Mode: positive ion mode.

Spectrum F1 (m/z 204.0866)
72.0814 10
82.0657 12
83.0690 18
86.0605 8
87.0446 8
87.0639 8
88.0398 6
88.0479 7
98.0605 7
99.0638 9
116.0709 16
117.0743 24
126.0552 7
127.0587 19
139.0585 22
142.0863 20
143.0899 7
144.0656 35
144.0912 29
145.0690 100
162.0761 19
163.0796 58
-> Composition C8H14NO5+; not identified further. A better scan would help confirm this. Some main peaks are unassigned, so the spectrum may be mixed. Retention 185 s.

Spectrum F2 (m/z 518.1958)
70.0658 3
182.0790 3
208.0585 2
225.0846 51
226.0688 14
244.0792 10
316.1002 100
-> Formula candidates: C25H32N3O7S+ 0.12. Retention 186 s.

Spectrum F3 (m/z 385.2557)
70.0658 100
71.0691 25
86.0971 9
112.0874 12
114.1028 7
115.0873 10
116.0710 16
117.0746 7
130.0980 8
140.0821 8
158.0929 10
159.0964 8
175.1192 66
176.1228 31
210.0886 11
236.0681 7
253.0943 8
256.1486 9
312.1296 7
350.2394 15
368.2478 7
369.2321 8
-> Likely Ile-Pro-Arg, CCC(C)C(N)C(=O)N1CCCC1C(=O)NC(CCCN=C(N)N)C(=O)O or a close isomer (C17H32N6O4, [M+H]+). Likely class: Polypeptides. (p = 0.75). Retention 187 s.
Peaks:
  175.1192 C6H15N4O2+
  158.0929 C6H12N3O2+
  140.0821 C6H10N3O+
  130.0980 C5H12N3O+
  116.0710 C5H10NO2+
  115.0873 C5H11N2O+
  114.1028 C5H12N3+
  112.0874 C5H10N3+
  86.0971 C5H12N+
  70.0658 C4H8N+

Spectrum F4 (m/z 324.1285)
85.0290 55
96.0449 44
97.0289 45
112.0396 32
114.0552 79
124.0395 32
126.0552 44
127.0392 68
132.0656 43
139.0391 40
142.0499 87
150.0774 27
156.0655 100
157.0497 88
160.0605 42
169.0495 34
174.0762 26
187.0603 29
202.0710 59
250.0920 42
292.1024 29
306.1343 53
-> Tentative composition C12H22NO9+. (p = 0.81). Retention 187 s.
Peaks:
  292.1024 C11H18NO8+
  250.0920 C9H16NO7+
  202.0710 C8H12NO5+
  187.0603 C8H11O5+
  174.0762 C7H12NO4+
  169.0495 C8H9O4+
  160.0605 C6H10NO4+
  157.0497 C7H9O4+
  156.0655 C7H10NO3+
  142.0499 C6H8NO3+
  139.0391 C7H7O3+
  132.0656 C5H10NO3+
  127.0392 C6H7O3+
  126.0552 C6H8NO2+
  124.0395 C6H6NO2+
  114.0552 C5H8NO2+
  112.0396 C5H6NO2+
  97.0289 C5H5O2+
  96.0449 C5H6NO+
  85.0290 C4H5O2+

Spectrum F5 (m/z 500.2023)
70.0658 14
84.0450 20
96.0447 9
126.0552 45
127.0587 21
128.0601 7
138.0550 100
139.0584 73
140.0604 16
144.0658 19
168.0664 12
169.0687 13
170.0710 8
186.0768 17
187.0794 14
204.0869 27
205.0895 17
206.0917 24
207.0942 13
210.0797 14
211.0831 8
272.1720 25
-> Low-mass fragments fit 170.0710 C10H8N3+, 144.0658 C6H10NO3+, 138.0550 C7H8NO2+, 126.0552 C6H8NO2+, 96.0447 C5H6NO+, 84.0450 C4H6NO+. Often a marker: 84.0450 (glutamate or glutamine fragment); isomers are possible. Retention 188 s.

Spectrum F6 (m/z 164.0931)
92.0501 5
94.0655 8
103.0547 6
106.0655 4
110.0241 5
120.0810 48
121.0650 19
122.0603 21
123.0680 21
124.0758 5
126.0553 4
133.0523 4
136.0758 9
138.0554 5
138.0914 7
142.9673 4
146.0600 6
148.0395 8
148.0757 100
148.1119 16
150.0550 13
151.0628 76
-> Low-mass fragments fit 136.0758 C8H10NO+, 122.0603 C7H8NO+, 121.0650 C8H9O+, 120.0810 C8H10N+, 103.0547 C8H7+, 94.0655 C6H8N+. Often a marker: 120.0810 (phenylalanine immonium); isomers are possible. Retention 188 s.

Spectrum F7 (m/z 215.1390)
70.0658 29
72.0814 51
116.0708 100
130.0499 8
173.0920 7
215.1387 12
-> Likely Valylproline, CC(C)C(N)C(=O)N1CCCC1C(=O)O or a close isomer (C10H18N2O3, [M+H]+). Likely class: Carboxylic acids and derivatives. (p = 0.76). Retention 189 s.
Peaks:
  215.1387 precursor
  173.0920 C7H13N2O3+
  130.0499 C5H8NO3+
  116.0708 C5H10NO2+
  72.0814 C4H10N+
  70.0658 C4H8N+
Ranked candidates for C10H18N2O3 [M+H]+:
  Valylproline, CC(C)C(N)C(=O)N1CCCC1C(=O)O 76%
  none of these 24%

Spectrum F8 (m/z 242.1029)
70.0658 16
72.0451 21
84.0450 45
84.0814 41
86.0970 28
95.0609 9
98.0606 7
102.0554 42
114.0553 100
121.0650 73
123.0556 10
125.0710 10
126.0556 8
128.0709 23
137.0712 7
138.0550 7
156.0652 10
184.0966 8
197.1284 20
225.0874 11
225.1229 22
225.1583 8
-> Low-mass fragments fit 156.0652 C7H10NO3+, 138.0550 C7H8NO2+, 137.0712 C7H9N2O+, 128.0709 C6H10NO2+, 126.0556 C6H8NO2+, 125.0710 C6H9N2O+, 123.0556 C6H7N2O+, 121.0650 C8H9O+, 114.0553 C5H8NO2+, 102.0554 C4H8NO2+, 98.0606 C5H8NO+, 95.0609 C5H7N2+, 86.0970 C5H12N+, 84.0814 C5H10N+, 84.0450 C4H6NO+. Often a marker: 86.0970 (leucine or isoleucine immonium), 84.0814 (lysine or pipecolate immonium), 84.0450 (glutamate or glutamine fragment); isomers are possible. Formula candidates: C11H16NO5+ 0.31. Retention 189 s.

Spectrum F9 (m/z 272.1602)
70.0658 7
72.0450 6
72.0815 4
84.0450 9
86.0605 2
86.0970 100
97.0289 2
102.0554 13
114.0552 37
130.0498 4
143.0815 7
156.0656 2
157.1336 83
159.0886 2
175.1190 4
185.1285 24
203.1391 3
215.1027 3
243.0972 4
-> Tentative composition C12H22N3O4+. A better scan would help confirm this. (p = 0.66). Retention 190 s.
Peaks:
  185.1285 C9H17N2O2+
  157.1336 C8H17N2O+
  143.0815 C6H11N2O2+
  130.0498 C5H8NO3+
  114.0552 C5H8NO2+
  102.0554 C4H8NO2+
  86.0970 C5H12N+
  84.0450 C4H6NO+
  72.0450 C3H6NO+
  70.0658 C4H8N+
Ranked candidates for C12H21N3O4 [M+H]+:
  Gly-Pro-Val, CC(C)C(NC(=O)C1CCCN1C(=O)CN)C(=O)O 41%
  none of these 59%

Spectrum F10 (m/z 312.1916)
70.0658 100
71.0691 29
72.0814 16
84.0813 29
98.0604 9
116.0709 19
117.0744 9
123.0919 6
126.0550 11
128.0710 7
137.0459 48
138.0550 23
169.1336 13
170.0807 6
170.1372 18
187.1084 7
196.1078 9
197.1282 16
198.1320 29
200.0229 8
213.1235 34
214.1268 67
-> Likely Val-pro-pro, CC(C)C(N)C(=O)N1CCCC1C(=O)N1CCCC1C(=O)O or a close isomer (C15H25N3O4, [M+H]+). (p = 0.76). Retention 191 s.
Peaks:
  213.1235 C10H17N2O3+
  197.1282 C10H17N2O2+
  196.1078 C9H14N3O2+
  187.1084 C8H15N2O3+
  170.0807 C8H12NO3+
  169.1336 C9H17N2O+
  138.0550 C7H8NO2+
  128.0710 C6H10NO2+
  126.0550 C6H8NO2+
  123.0919 C7H11N2+
  116.0709 C5H10NO2+
  98.0604 C5H8NO+
  84.0813 C5H10N+
  72.0814 C4H10N+
  70.0658 C4H8N+
Ranked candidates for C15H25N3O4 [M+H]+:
  Val-pro-pro, CC(C)C(N)C(=O)N1CCCC1C(=O)N1CCCC1C(=O)O 18%
  none of these 82%

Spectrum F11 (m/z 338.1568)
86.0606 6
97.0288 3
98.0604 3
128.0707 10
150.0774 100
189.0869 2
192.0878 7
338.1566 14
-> Likely formula C13H19N7O4 ([M+H]+, ion C13H20N7O4+). (p = 0.82). Retention 192 s.
Peaks:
  338.1566 precursor
  192.0878 C8H10N5O+
  150.0774 C6H8N5+
  128.0707 C6H10NO2+
  86.0606 C4H8NO+

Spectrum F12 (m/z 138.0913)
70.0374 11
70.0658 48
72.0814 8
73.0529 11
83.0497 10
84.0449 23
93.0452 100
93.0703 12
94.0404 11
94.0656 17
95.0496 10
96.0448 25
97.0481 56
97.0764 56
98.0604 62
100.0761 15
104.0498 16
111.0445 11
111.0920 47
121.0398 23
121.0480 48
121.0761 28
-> Tentative composition C8H12NO+. The call may need more than this one scan. Some main peaks are unassigned, so the spectrum may be mixed. Retention 193 s.

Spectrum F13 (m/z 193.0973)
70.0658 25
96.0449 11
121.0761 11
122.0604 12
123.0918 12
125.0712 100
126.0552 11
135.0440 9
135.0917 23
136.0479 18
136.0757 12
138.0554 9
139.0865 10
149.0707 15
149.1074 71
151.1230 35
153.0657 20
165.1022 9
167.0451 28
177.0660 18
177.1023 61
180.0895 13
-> Neutral losses: CO2 to 149.1074. Low-mass fragments fit 165.1022 C9H13N2O+, 153.0657 C7H9N2O2+, 149.1074 C9H13N2+, 149.0707 C8H9N2O+, 139.0865 C7H11N2O+, 138.0554 C7H8NO2+, 136.0757 C8H10NO+, 135.0917 C8H11N2+, 126.0552 C6H8NO2+, 125.0712 C6H9N2O+, 123.0918 C7H11N2+, 122.0604 C7H8NO+, 121.0761 C7H9N2+, 96.0449 C5H6NO+. Formula candidates: C10H13N2O2+ 0.47. Retention 194 s.

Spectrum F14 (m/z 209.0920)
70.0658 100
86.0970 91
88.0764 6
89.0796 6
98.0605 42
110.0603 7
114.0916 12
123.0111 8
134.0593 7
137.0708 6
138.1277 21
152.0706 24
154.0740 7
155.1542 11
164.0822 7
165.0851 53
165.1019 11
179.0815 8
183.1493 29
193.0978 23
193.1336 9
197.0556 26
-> Tentative composition C10H13N2O3+. Retention 194 s.

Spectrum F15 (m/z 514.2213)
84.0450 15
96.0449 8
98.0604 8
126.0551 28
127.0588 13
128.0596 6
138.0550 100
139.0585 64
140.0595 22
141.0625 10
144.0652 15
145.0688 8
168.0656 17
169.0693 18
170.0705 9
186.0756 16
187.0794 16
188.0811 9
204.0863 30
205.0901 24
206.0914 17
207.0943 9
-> Low-mass fragments fit 168.0656 C8H10NO3+, 138.0550 C7H8NO2+, 126.0551 C6H8NO2+, 98.0604 C5H8NO+, 96.0449 C5H6NO+, 84.0450 C4H6NO+. Often a marker: 84.0450 (glutamate or glutamine fragment); isomers are possible. Retention 194 s.

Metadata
Acquired on: Q Exactive
Study design: Streptomyces sp. 11-1-2, a potato scab pathogen, was cultured on two nutrient-rich agar media to profile its specialized metabolites, including the phytotoxins nigericin and geldanamycin. Extracts from strain cultures were compared with medium-only controls.
This injection: medium: modified maltose-yeast extract-malt extract agar; run type: medium control
Study: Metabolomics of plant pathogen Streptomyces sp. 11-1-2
Tags: Streptomyces, Phytotoxin, Plant pathogen, metabolomics
Repository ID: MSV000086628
